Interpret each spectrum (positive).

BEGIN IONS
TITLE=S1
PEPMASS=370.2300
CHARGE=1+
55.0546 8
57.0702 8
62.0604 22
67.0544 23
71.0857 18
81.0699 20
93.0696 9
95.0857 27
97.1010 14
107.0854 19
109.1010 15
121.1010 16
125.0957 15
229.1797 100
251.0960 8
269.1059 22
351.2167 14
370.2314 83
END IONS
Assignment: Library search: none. Formula: undetermined. Low-mass fragments fit 125.0957 C8H13O+, 121.1010 C9H13+, 109.1010 C8H13+, 107.0854 C8H11+, 97.1010 C7H13+, 95.0857 C7H11+, 93.0696 C7H9+, 81.0699 C6H9+, 71.0857 C5H11+, 67.0544 C5H7+, 62.0604 C2H8NO+, 57.0702 C4H9+, 55.0546 C4H7+. Retention time: 4.4 min.

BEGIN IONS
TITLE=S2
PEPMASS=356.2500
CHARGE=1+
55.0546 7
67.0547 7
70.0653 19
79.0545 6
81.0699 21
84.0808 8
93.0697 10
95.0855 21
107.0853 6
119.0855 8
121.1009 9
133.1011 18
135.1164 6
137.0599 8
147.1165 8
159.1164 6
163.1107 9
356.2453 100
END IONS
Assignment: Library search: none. Formula: undetermined. Low-mass fragments fit 147.1165 C11H15+, 137.0599 C8H9O2+, 135.1164 C10H15+, 133.1011 C10H13+, 121.1009 C9H13+, 119.0855 C9H11+, 107.0853 C8H11+, 95.0855 C7H11+, 93.0697 C7H9+, 84.0808 C5H10N+, 81.0699 C6H9+, 79.0545 C6H7+, 70.0653 C4H8N+, 67.0547 C5H7+, 55.0546 C4H7+. Retention time: 4.4 min.

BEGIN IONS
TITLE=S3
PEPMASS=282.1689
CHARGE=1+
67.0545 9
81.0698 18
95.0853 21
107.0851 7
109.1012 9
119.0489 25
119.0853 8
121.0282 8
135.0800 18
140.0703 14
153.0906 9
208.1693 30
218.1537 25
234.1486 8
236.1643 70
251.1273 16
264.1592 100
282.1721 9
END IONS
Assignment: [M+H]+ of C15H23NO4, probably Cycloheximide, CC1CC(C)C(=O)C(C(O)CC2CC(=O)NC(=O)C2)C1. Retention time: 4.4 min.
Structure candidates for C15H23NO4 [M+H]+, most likely first: Cycloheximide, CC1CC(C)C(=O)C(C(O)CC2CC(=O)NC(=O)C2)C1 0.74; Myxofacycline C, CC(C)CCCCC(=O)c1cc(CCCC(=O)O)no1 0.07; something else 0.19
Annotated peaks: 282.1721: C15H24NO4+ precursor; 264.1592: C15H22NO3+ (H2O lost); 251.1273: C14H19O4+ (CH5N lost); 236.1643: C14H22NO2+ (CH2O2 lost); 234.1486: C14H20NO2+ (CH4O2 lost); 218.1537: C14H20NO+ (CH2O2 + H2O lost); 208.1693: C13H22NO+ (C2H2O3 lost); 153.0906: C9H13O2+; 140.0703: C7H10NO2+; 135.0800: C9H11O+; 121.0282: C7H5O2+; 119.0853: C9H11+; 119.0489: C8H7O+; 109.1012: C8H13+; 107.0851: C8H11+; 95.0853: C7H11+; 81.0698: C6H9+; 67.0545: C5H7+

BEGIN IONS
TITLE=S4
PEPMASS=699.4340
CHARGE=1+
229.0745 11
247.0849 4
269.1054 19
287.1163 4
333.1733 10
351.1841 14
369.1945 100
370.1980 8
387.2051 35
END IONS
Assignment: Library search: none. Ranked ion formulas (unconfirmed): C36H64N2O9P+ (97% of fragment height). Retention time: 4.4 min.

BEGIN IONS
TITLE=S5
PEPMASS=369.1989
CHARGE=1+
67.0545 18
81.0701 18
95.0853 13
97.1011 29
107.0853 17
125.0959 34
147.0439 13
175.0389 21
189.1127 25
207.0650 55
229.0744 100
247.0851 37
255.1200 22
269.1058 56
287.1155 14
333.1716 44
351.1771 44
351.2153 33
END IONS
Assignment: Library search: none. Formula: undetermined. Low-mass fragments fit 125.0959 C8H13O+, 107.0853 C8H11+, 97.1011 C7H13+, 95.0853 C7H11+, 81.0701 C6H9+, 67.0545 C5H7+. Retention time: 4.4 min.

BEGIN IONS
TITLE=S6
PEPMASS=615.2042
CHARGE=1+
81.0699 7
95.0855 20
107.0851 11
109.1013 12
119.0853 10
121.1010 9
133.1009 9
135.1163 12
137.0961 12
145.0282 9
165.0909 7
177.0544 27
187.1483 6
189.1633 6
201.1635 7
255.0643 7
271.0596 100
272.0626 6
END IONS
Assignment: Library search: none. Ranked ion formulas (unconfirmed): C24H40O16P+ (100% of fragment height); C29H36NaO13+ (100% of fragment height); C31H35O13+ (100% of fragment height). If right, neutral C24H39O16P, [M+H]+. If C24H40O16P+: fragments: 271.0596 C15H11O5+, 255.0643 C15H11O4+, 201.1635 C15H21+, 189.1633 C14H21+, 187.1483 C14H19+, 177.0544 C10H9O3+, 165.0909 C10H13O2+, 145.0282 C9H5O2+, 137.0961 C9H13O+, 135.1163 C10H15+, 133.1009 C10H13+, 121.1010 C9H13+, 119.0853 C9H11+, 109.1013 C8H13+, 107.0851 C8H11+, 95.0855 C7H11+, 81.0699 C6H9+. Retention time: 4.4 min.

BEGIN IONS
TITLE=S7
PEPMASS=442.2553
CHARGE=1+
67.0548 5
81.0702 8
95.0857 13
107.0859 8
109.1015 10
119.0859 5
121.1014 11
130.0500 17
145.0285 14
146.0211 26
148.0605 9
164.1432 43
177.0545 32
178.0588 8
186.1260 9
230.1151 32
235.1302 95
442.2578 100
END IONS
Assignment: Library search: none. Formula: undetermined. Low-mass fragments fit 164.1432 C11H18N+, 148.0605 C5H10NO4+, 130.0500 C5H8NO3+, 121.1014 C9H13+, 109.1015 C8H13+, 107.0859 C8H11+, 95.0857 C7H11+, 81.0702 C6H9+, 67.0548 C5H7+. Retention time: 4.5 min.

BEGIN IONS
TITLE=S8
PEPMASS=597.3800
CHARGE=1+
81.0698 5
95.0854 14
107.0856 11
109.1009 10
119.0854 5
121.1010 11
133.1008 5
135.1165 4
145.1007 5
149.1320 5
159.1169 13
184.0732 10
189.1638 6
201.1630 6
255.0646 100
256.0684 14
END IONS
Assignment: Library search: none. Ranked ion formulas (unconfirmed): C36H53O7+ (91% of fragment height). Low-mass fragments fit 159.1169 C12H15+, 149.1320 C11H17+, 145.1007 C11H13+, 133.1008 C10H13+, 121.1010 C9H13+, 109.1009 C8H13+, 107.0856 C8H11+, 95.0854 C7H11+. Retention time: 4.5 min.

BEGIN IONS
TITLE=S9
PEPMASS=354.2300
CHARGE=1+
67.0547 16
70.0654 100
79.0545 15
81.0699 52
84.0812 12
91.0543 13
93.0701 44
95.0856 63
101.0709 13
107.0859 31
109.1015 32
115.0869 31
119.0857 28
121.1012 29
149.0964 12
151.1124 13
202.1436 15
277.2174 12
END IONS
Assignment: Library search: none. Ranked ion formulas (unconfirmed): C16H36NO5S+ (80% of fragment height). Low-mass fragments fit 149.0964 C10H13O+, 121.1012 C9H13+, 119.0857 C9H11+, 115.0869 C5H11N2O+, 109.1015 C8H13+, 107.0859 C8H11+, 101.0709 C4H9N2O+, 95.0856 C7H11+, 93.0701 C7H9+, 91.0543 C7H7+, 84.0812 C5H10N+, 81.0699 C6H9+, 79.0545 C6H7+, 70.0654 C4H8N+, 67.0547 C5H7+. Retention time: 4.5 min.

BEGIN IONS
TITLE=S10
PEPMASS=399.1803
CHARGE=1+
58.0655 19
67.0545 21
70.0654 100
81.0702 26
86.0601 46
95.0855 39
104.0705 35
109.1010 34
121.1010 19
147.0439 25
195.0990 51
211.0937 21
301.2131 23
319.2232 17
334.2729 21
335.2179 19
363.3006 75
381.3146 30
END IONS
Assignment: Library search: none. Formula: undetermined. Precursor loses SO3 to 319.2232. Low-mass fragments fit 121.1010 C9H13+, 109.1010 C8H13+, 104.0705 C4H10NO2+, 95.0855 C7H11+, 86.0601 C4H8NO+, 81.0702 C6H9+, 70.0654 C4H8N+, 67.0545 C5H7+, 58.0655 C3H8N+. Retention time: 4.5 min.

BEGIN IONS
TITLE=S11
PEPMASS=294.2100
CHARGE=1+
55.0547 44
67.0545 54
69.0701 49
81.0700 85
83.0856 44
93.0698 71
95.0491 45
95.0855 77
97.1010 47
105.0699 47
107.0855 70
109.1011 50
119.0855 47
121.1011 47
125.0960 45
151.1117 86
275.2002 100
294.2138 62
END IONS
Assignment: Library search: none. Formula: undetermined. Low-mass fragments fit 93.0698 C7H9+, 83.0856 C6H11+, 81.0700 C6H9+, 69.0701 C5H9+, 67.0545 C5H7+, 55.0547 C4H7+. Retention time: 4.5 min.

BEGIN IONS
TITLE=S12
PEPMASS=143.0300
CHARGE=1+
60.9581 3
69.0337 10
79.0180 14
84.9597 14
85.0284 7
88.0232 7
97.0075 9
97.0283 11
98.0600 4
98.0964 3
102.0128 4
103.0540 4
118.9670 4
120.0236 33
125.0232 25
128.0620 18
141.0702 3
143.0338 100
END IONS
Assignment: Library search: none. Formula: undetermined. Retention time: 4.6 min.

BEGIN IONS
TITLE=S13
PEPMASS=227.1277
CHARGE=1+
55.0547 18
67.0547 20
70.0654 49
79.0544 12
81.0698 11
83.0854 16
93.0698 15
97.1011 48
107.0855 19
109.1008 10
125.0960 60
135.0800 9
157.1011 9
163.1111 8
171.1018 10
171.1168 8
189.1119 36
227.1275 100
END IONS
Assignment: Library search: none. Formula: undetermined. Precursor loses CH2O2 + H2O to 163.1111, C6H10O4 to 81.0698. Low-mass fragments fit 171.1018 C9H15O3+, 125.0960 C8H13O+, 109.1008 C8H13+, 107.0855 C8H11+, 97.1011 C7H13+, 93.0698 C7H9+, 83.0854 C6H11+, 81.0698 C6H9+, 79.0544 C6H7+, 70.0654 C4H8N+, 67.0547 C5H7+, 55.0547 C4H7+. Retention time: 4.6 min.

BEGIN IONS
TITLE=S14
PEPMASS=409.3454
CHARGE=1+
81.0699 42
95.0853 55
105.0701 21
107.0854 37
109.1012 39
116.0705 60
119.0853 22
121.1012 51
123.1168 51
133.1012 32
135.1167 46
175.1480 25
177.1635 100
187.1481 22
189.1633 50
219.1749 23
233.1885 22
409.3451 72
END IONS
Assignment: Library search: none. Formula: undetermined. Low-mass fragments fit 135.1167 C10H15+, 133.1012 C10H13+, 123.1168 C9H15+, 121.1012 C9H13+, 119.0853 C9H11+, 116.0705 C5H10NO2+, 109.1012 C8H13+, 107.0854 C8H11+, 105.0701 C8H9+, 95.0853 C7H11+, 81.0699 C6H9+. Retention time: 4.6 min.

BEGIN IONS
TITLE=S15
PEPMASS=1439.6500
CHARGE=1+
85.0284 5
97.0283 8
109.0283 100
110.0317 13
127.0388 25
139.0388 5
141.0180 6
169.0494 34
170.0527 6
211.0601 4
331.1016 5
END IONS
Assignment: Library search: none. Formula: undetermined. Low-mass fragments fit 139.0388 C7H7O3+, 127.0388 C6H7O3+, 109.0283 C6H5O2+, 97.0283 C5H5O2+, 85.0284 C4H5O2+. Retention time: 4.6 min.

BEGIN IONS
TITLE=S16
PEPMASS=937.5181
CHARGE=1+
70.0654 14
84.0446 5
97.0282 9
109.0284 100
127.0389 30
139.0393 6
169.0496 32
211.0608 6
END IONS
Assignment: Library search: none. Formula: undetermined. Low-mass fragments fit 169.0496 C8H9O4+, 139.0393 C7H7O3+, 127.0389 C6H7O3+, 109.0284 C6H5O2+, 97.0282 C5H5O2+, 70.0654 C4H8N+. Retention time: 4.6 min.

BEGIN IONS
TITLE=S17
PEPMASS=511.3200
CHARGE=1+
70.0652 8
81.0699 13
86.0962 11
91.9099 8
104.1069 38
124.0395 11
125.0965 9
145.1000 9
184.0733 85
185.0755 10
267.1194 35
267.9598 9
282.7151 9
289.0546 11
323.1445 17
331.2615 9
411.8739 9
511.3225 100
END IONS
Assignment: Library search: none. Formula: undetermined. Low-mass fragments fit 125.0965 C8H13O+, 124.0395 C6H6NO2+, 104.1069 C5H14NO+, 86.0962 C5H12N+, 81.0699 C6H9+, 70.0652 C4H8N+. Retention time: 4.6 min.

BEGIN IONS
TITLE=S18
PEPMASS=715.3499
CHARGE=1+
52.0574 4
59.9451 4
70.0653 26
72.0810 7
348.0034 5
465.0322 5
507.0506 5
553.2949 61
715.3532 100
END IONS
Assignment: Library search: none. Formula: undetermined. Low-mass fragments fit 72.0810 C4H10N+, 70.0653 C4H8N+. Retention time: 4.7 min.

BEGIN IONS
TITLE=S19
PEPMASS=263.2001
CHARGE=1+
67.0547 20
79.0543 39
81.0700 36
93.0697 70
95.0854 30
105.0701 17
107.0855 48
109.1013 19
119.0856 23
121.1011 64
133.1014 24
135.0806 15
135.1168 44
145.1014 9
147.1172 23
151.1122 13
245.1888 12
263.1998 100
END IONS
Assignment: Tentatively the lipid FA 17:3;O (C17H28O3, [M+H-H2O]+). Retention time: 4.7 min.
Annotated peaks: 263.1998: C17H27O2+ precursor; 245.1888: C17H25O+ (H2O lost); 151.1122: C10H15O+; 147.1172: C11H15+; 145.1014: C11H13+; 135.1168: C10H15+; 135.0806: C9H11O+; 133.1014: C10H13+; 121.1011: C9H13+; 119.0856: C9H11+; 109.1013: C8H13+; 107.0855: C8H11+; 105.0701: C8H9+; 95.0854: C7H11+; 93.0697: C7H9+; 81.0700: C6H9+; 79.0543: C6H7+; 67.0547: C5H7+

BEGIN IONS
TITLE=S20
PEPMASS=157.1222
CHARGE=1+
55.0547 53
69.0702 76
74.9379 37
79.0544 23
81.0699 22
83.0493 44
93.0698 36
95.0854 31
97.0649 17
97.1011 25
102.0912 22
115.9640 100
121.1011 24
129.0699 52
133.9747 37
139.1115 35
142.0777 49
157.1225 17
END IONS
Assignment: C9H17O2+; most likely C9H16O2 as [M+H]+. No structure assigned. Retention time: 4.7 min.
Annotated peaks: 157.1225: C9H17O2+ precursor; 139.1115: C9H15O+ (H2O lost); 121.1011: C9H13+ (2 H2O lost); 97.1011: C7H13+ (C2H4O2 lost); 97.0649: C6H9O+ (C3H8O lost); 95.0854: C7H11+ (C2H6O2 lost); 93.0698: C7H9+ (C2H8O2 lost); 83.0493: C5H7O+ (C4H10O lost); 81.0699: C6H9+ (C3H8O2 lost); 79.0544: C6H7+ (C3H10O2 lost); 69.0702: C5H9+ (C4H8O2 lost); 55.0547: C4H7+

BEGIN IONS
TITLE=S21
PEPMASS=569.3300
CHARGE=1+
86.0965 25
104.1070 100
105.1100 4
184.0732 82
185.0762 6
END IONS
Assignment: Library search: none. Ranked ion formulas (unconfirmed): C29H46N4NaO6+ (83% of fragment height). Low-mass fragments fit 104.1070 C5H14NO+, 86.0965 C5H12N+. Retention time: 4.7 min.

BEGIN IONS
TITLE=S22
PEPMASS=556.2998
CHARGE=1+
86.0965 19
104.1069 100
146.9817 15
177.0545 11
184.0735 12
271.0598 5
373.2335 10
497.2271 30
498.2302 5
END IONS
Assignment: C26H48NNaO8P+; most likely C26H48NO8P as [M+Na]+. No structure assigned. Likely class: Glycerophospholipids. Retention time: 4.7 min.
Structure candidates for C26H48NO8P [M+Na]+, most likely first: CCCCCc1oc(CCCCCCC(=O)OCC(O)COP(=O)([O-])OCC[N+](C)(C)C)c(C)c1C (in silico) 0.12; CCCCCc1oc(CCCCCCC(=O)OC(CO)COP(=O)([O-])OCC[N+](C)(C)C)c(C)c1C (in silico) 0.05; something else 0.83
Annotated peaks: 497.2271: C23H39NaO8P+ (C3H9N lost); 177.0545: C10H9O3+; 146.9817: C2H5NaO4P+; 104.1069: C5H14NO+; 86.0965: C5H12N+

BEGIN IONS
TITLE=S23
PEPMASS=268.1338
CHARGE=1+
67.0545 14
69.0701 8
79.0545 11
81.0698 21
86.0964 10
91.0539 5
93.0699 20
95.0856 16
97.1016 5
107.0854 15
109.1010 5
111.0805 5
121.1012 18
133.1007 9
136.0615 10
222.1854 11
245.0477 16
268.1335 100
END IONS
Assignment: Tentative composition C12H23NNaO2S+. Another ion of the same compound would help confirm this. Retention time: 4.8 min.
Annotated peaks: 268.1335: C12H23NNaO2S+ precursor; 133.1007: C10H13+; 121.1012: C9H13+; 111.0805: C7H11O+; 109.1010: C8H13+; 107.0854: C8H11+; 97.1016: C7H13+; 95.0856: C7H11+; 93.0699: C7H9+; 91.0539: C7H7+; 86.0964: C5H12N+; 81.0698: C6H9+; 79.0545: C6H7+; 69.0701: C5H9+; 67.0545: C5H7+

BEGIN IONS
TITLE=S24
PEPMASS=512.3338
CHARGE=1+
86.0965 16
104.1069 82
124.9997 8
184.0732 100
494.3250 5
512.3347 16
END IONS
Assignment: Tentatively the lipid LPC 16:0;O (C24H50NO8P, [M+H]+). Retention time: 4.8 min.
Annotated peaks: 512.3347: C24H51NO8P+ precursor; 494.3250: C24H49NO7P+ (H2O lost); 184.0732: C5H15NO4P+; 124.9997: C2H6O4P+; 104.1069: C5H14NO+; 86.0965: C5H12N+

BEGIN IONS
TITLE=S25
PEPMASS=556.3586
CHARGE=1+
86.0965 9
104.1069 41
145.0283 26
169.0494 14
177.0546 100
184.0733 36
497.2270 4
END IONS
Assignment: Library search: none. Ranked ion formulas (unconfirmed): C26H55NO9P+ (92% of fragment height). Low-mass fragments fit 104.1069 C5H14NO+, 86.0965 C5H12N+. Retention time: 4.8 min.

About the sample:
Source given for the study: C57BL/6N
Mass spectrometer: Q Exactive
Preparation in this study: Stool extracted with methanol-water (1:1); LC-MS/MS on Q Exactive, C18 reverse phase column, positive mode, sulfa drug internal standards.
Time: post stress
Extract: methanol-water (1:1)
Method: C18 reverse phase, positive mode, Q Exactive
Material: control food
Latitude and longitude as deposited: 42.06 N, 87.67 W
Study: ONR Primary - Stool
